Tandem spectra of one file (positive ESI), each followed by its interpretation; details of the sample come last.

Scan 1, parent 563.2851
343.1650 : 999,
70.0655 : 835 C4H8N+,
86.0966 : 765 C5H12N+,
120.0808 : 524 C8H10N+,
192.0779 : 521,
84.0811 : 398 C5H10N+,
72.0811 : 397 C4H10N+,
484.2999 : 391,
110.0714 : 274 C5H8N3+,
136.0758 : 244 C8H10NO+
Result: Likely formula C29H40N4O6 ([M+Na]+, ion C29H40N4NaO6+). Another ion of the same compound would help confirm this. Retention 3.0 min.

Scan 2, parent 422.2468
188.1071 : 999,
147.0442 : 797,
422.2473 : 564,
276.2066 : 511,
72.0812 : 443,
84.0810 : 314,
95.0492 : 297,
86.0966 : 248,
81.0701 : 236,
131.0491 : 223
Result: Fragments with one fitting formula: 86.0966 C5H12N+, 84.0810 C5H10N+, 81.0701 C6H9+, 72.0812 C4H10N+. Formula candidates: C22H36N3O3S+ 0.15. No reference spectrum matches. Retention 3.0 min.

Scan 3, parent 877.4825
70.0655 : 999 C4H8N+,
240.1346 : 927 C11H18N3O3+,
169.0975 : 900 C8H13N2O2+,
72.0810 : 542 C4H10N+,
86.0966 : 489 C5H12N+,
263.1388 : 324 C14H19N2O3+,
141.1021 : 293 C7H13N2O+,
120.0808 : 249 C8H10N+,
375.2034 : 223,
84.0808 : 210 C5H10N+
Result: Likely formula C45H64N8O10 ([M+H]+, ion C45H65N8O10+). Retention 3.0 min.

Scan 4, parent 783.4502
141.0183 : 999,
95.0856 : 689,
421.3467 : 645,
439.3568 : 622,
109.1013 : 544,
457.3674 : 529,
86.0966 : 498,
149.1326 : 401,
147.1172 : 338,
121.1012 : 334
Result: Fragments with one fitting formula: 149.1326 C11H17+, 147.1172 C11H15+, 109.1013 C8H13+, 95.0856 C7H11+, 86.0966 C5H12N+. No formula scored well. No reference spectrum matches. Retention 3.2 min.

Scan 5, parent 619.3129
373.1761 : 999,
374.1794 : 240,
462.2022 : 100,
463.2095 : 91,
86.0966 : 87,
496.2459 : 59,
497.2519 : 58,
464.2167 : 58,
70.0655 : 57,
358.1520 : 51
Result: Fragments with one fitting formula: 86.0966 C5H12N+, 70.0655 C4H8N+. No formula scored well. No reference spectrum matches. Retention 3.3 min.

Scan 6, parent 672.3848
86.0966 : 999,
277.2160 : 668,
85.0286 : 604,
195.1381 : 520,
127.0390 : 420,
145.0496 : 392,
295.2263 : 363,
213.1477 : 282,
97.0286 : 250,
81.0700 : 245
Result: Fragments with one fitting formula: 86.0966 C5H12N+, 85.0286 C4H5O2+, 81.0700 C6H9+. No formula scored well. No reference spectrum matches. Retention 3.3 min.

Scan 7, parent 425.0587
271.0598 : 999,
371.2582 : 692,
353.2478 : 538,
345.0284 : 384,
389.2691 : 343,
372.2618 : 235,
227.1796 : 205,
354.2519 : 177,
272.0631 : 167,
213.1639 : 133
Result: No formula scored well. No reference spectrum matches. Retention 3.6 min.

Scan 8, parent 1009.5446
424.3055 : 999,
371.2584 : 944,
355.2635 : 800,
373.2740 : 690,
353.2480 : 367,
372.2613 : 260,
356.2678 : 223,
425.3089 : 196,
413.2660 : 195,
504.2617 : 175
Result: No formula scored well. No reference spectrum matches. Retention 3.6 min.

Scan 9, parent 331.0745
228.0479 : 999 C13H10NOS+,
274.0529 : 197 C14H12NO3S+,
229.0510 : 156,
331.0760 : 94 C16H15N2O4S+ precursor,
256.0423 : 47 C14H10NO2S+
Result: Best ion formula, uncertain: C16H15N2O4S+. Retention 3.7 min.
Chance of each structure for C16H14N2O4S [M+H]+: 0.12 CC(C(=O)NCC(=O)O)c1ccc2oc(-c3cccs3)nc2c1 (in silico); 0.88 none of these

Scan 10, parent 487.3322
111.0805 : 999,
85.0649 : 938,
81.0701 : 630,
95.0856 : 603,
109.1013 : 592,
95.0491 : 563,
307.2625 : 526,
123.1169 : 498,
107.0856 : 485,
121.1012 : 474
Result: Fragments with one fitting formula: 123.1169 C9H15+, 109.1013 C8H13+, 107.0856 C8H11+, 95.0856 C7H11+, 81.0701 C6H9+. Formula candidates: C32H43N2O2+ 0.17; C30H48O3P+ 0.11. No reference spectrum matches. Retention 3.7 min.

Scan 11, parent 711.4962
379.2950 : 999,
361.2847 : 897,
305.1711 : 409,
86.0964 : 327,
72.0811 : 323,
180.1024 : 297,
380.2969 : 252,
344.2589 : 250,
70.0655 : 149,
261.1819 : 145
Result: Fragments with one fitting formula: 86.0964 C5H12N+, 72.0811 C4H10N+, 70.0655 C4H8N+. No formula scored well. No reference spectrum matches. Retention 4.0 min.

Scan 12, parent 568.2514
429.2250 : 999,
430.2279 : 289,
345.2040 : 125,
180.1019 : 124 C10H14NO2+,
488.2949 : 113 C26H43NNaO6+,
95.0854 : 69 C7H11+,
107.0102 : 65 C4H4NaO2+,
175.1483 : 64 C13H19+,
107.0855 : 63 C8H11+,
133.1010 : 61 C10H13+
Result: Likely formula C26H43NO9S ([M+Na]+, ion C26H43NNaO9S+). Another ion of the same compound would help confirm this. Retention 4.1 min.

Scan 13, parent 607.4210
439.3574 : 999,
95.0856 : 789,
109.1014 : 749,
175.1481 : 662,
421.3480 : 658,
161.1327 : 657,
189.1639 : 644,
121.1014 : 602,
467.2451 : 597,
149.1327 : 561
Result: Fragments with one fitting formula: 161.1327 C12H17+, 149.1327 C11H17+, 109.1014 C8H13+, 95.0856 C7H11+. No formula scored well. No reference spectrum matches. Retention 4.2 min.

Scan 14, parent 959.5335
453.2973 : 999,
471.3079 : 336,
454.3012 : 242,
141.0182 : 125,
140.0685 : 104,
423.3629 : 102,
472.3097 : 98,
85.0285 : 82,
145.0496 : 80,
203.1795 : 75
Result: Fragments with one fitting formula: 85.0285 C4H5O2+. No formula scored well. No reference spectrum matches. Retention 4.3 min.

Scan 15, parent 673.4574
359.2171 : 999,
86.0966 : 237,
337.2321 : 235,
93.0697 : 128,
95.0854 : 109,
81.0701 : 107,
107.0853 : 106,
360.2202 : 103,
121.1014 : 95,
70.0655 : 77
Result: Fragments with one fitting formula: 107.0853 C8H11+, 95.0854 C7H11+, 93.0697 C7H9+, 86.0966 C5H12N+, 81.0701 C6H9+, 70.0655 C4H8N+. No formula scored well. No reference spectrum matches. Retention 4.7 min.

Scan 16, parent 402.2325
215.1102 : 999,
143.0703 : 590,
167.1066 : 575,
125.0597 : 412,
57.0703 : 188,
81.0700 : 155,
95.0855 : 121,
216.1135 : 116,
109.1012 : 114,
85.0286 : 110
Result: Fragments with one fitting formula: 109.1012 C8H13+, 95.0855 C7H11+, 85.0286 C4H5O2+, 81.0700 C6H9+, 57.0703 C4H9+. Formula candidates: C20H36NO5S+ 0.22. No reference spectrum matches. Retention 4.8 min.

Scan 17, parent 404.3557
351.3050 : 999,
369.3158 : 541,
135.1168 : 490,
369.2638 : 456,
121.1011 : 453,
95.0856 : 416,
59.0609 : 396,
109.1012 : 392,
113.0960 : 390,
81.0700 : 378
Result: Fragments with one fitting formula: 135.1168 C10H15+, 109.1012 C8H13+, 95.0856 C7H11+, 81.0700 C6H9+, 59.0609 C2H7N2+. No formula scored well. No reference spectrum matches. Retention 5.0 min.

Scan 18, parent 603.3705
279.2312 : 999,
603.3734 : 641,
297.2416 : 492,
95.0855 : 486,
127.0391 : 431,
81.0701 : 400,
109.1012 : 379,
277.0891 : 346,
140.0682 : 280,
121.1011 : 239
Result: Fragments with one fitting formula: 109.1012 C8H13+, 95.0855 C7H11+, 81.0701 C6H9+. No formula scored well. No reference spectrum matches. Retention 5.1 min.

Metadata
Organism or sample type: Mus musculus
Mass spectrometer: Q Exactive
Study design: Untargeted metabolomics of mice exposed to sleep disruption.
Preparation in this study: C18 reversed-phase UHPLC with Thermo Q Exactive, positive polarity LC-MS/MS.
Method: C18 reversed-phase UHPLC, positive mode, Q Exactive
Treatment: sleep disruption (group not specified)
Strain: C57BL/6N
Project: ONR MouseStudy
Keywords: Sleep disruption
